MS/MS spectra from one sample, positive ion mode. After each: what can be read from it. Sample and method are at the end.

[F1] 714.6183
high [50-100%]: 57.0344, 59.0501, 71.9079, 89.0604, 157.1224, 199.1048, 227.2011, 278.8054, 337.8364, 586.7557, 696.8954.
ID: Tentative composition C47H81NNaO2+. This ion alone may not settle the call. Confidence 0.69. Eluted at 102 s. Energy setting: 20.

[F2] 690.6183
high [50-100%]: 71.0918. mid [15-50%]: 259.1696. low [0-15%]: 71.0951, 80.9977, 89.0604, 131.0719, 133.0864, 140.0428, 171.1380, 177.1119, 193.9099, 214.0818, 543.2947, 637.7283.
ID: Tentative composition C47H80NO2+. A better scan would help confirm this. Much of the strong signal is not assigned to this ion. Eluted at 101 s. Energy setting: 20.

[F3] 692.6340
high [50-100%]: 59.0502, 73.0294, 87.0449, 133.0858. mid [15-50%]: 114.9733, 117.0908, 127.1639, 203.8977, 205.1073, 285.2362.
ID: Tentative composition C47H82NO2+. A better scan would help confirm this. Confidence 0.72. Eluted at 101 s. Energy setting: 20.

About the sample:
Species: Homo sapiens
Instrument: Thermo Q Exactive Plus Orbitrap
Study design: In-depth lipidomics of human subcutaneous and visceral white adipose tissue from lean and obese individuals, building a reference lipidome. Tissue pools by depot and phenotype were analysed with several chromatography and acquisition methods.
Clinical group: lean
Material: adipose tissue
Run details: depot location: Visceral
Dataset: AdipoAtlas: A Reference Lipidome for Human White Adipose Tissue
